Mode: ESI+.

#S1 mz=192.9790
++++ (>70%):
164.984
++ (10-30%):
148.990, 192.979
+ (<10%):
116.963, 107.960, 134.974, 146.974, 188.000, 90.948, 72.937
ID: Reads as inorganic or metal-containing ion. Retention 1.4 min.

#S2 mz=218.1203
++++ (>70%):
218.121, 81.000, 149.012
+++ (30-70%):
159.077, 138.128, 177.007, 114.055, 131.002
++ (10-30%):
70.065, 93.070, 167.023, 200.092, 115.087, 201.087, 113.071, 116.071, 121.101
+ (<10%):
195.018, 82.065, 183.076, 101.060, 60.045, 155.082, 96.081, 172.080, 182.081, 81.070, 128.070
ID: Composition C10H20NO2S+; not identified further. A better scan would help confirm this. Retention 1.5 min.

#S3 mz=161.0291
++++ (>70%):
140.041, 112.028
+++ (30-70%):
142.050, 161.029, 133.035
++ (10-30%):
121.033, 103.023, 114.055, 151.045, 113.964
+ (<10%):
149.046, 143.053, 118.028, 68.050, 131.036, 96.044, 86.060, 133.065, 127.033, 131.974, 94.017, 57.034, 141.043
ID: Probably not a sample metabolite as such: magnesium adduct ion, MgC5H8NO2Na+. Retention 1.2 min.

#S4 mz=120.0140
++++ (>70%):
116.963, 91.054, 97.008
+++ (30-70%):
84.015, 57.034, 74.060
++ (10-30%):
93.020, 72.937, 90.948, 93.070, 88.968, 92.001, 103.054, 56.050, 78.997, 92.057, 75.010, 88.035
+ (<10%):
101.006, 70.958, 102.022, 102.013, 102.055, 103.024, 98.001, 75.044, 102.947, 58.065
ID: Unknown. Retention 1.4 min.

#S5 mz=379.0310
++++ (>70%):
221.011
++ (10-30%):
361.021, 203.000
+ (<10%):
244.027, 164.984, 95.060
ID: Candidate ion formulas, none certain: C16H12ClN2O7+, score 0.69; C17H12KN2O6+, score 0.11. The first would be C16H11ClN2O7 as [M+H]+. Under C16H12ClN2O7+: fragments: 361.021 C16H10ClN2O6+, 221.011 C10H6ClN2O2+. Neutral losses: H2O to 361.021, C6H8O6 to 203.000. Retention 1.4 min.

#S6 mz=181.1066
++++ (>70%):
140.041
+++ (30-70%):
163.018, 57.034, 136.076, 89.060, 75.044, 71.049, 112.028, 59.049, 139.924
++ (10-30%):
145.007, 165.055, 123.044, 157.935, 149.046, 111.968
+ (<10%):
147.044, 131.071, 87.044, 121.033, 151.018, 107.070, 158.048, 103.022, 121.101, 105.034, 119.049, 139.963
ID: Fragment formulas: 131.071 C6H11O3+, 89.060 C4H9O2+, 75.044 C3H7O2+, 71.049 C4H7O+, 59.049 C3H7O+, 57.034 C3H5O+. Likely formula C7H16O5 ([M+H]+, ion C7H17O5+). Much of the strong signal is not assigned to this ion. Retention 1.5 min.

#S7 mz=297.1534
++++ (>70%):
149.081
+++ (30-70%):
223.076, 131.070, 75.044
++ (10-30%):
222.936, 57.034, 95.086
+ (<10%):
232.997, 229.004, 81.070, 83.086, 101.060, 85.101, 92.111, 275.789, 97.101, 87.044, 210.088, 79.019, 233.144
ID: Main product ions: 149.081 C6H13O4+, 131.070 C6H11O3+, 75.044 C3H7O2+, 57.034 C3H5O+. Best ion formula, uncertain: C12H25O8+. Retention 1.5 min.

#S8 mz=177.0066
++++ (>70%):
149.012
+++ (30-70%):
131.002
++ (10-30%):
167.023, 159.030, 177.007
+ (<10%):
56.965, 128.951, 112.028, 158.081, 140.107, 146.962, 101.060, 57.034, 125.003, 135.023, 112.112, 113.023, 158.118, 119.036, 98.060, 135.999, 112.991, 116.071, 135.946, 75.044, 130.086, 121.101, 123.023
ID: Reads as metal adduct ion. Retention 1.4 min.

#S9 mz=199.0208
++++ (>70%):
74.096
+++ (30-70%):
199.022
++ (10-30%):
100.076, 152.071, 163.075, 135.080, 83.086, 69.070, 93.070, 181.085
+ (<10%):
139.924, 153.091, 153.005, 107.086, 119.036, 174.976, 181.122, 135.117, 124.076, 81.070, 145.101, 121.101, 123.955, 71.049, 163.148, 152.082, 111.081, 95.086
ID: Likely formula C6H8O6 ([M+Na]+, ion C6H8NaO6+). Much of the strong signal is not assigned to this ion. Retention 1.4 min.

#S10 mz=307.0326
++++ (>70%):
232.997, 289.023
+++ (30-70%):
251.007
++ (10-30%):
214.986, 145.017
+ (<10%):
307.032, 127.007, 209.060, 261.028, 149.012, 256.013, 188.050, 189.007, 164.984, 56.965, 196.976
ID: Reads as metal adduct ion. Retention 1.4 min.

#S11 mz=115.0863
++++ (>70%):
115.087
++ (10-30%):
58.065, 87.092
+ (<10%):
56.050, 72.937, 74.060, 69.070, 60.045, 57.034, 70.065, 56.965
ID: Peaks explained: 87.092 C4H11N2+, 74.060 C3H8NO+, 60.045 C2H6NO+, 58.065 C3H8N+, 56.050 C3H6N+. [M+H]+ of C5H10N2O; best candidate, uncertain: 1,3-Dimethyl-2-imidazolidinone, CN1CCN(C)C1=O. Retention 1.5 min.
Possible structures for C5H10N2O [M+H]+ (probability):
1,3-Dimethyl-2-imidazolidinone, CN1CCN(C)C1=O: 0.68
1-methylpiperazin-2-one, CN1CCNCC1=O: 0.07
something else: 0.25

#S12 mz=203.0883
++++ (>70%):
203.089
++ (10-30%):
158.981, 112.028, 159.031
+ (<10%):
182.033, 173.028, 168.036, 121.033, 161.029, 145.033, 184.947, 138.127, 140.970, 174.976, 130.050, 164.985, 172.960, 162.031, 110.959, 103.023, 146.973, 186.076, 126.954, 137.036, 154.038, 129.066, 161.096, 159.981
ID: Best ion formula, uncertain: C7H16NaO5+. This ion alone may not settle the call. Retention 1.3 min.

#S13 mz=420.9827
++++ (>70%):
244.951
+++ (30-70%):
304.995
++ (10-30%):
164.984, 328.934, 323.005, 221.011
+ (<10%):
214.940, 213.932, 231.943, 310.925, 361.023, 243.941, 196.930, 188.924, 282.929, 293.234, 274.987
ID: Reads as inorganic or metal-containing ion. Retention 1.3 min.

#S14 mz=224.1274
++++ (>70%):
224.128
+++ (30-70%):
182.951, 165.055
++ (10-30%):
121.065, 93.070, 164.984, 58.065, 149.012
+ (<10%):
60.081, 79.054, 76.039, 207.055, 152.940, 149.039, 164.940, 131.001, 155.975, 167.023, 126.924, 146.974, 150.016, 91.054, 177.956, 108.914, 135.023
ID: Composition C12H18NO3+; not identified further. A better scan would help confirm this. Retention 1.3 min.
Possible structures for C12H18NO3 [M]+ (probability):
tyrosine betaine, C[N+](C)(C)C(Cc1ccc(O)cc1)C(=O)O: 0.09
C[N+](C)(C)CC(OC(=O)O)c1ccccc1 (in silico): 0.04
something else: 0.87

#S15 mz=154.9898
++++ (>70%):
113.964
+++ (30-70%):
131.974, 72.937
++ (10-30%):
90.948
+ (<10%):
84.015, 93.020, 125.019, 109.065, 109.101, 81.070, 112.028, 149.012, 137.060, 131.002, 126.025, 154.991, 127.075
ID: Reads as inorganic or metal-containing ion. Retention 1.4 min.

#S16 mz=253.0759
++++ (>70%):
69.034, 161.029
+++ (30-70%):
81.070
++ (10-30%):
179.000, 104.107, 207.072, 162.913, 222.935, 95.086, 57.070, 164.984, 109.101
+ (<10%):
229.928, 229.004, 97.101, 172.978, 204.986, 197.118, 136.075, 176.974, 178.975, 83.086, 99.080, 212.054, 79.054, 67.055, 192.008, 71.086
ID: Candidate ion formulas, none certain: C8H18N2O3PS+, score 0.08. Neutral losses: CH2O2 to 207.072. Fragments with one fitting formula: 109.101 C8H13+, 95.086 C7H11+, 81.070 C6H9+, 69.034 C4H5O+, 57.070 C4H9+. Retention 1.1 min.

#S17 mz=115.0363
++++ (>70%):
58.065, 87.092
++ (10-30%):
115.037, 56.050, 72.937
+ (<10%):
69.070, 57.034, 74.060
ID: No annotation. Retention 1.2 min.

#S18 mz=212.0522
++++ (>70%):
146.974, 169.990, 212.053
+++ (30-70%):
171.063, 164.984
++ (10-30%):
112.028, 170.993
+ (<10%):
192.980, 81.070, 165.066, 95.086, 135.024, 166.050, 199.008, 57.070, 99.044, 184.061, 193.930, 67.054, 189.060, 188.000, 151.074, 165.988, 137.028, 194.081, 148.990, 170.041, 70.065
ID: Composition C7H11NNaO5+; not identified further. This ion alone may not settle the call. Much of the strong signal is not assigned to this ion. Retention 1.3 min.

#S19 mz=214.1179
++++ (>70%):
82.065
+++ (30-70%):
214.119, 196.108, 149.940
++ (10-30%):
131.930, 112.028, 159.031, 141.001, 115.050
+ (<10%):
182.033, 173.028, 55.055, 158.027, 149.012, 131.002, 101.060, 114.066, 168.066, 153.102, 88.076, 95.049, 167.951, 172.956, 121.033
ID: Best ion formula, uncertain: C9H16N3O3+. Retention 1.4 min.

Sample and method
Source: Mandrillus sphinx
MS platform: Q Exactive
Material: feces
Method: LC-MS/MS, Q Exactive, DDA
Extract: 50% methanol
Study: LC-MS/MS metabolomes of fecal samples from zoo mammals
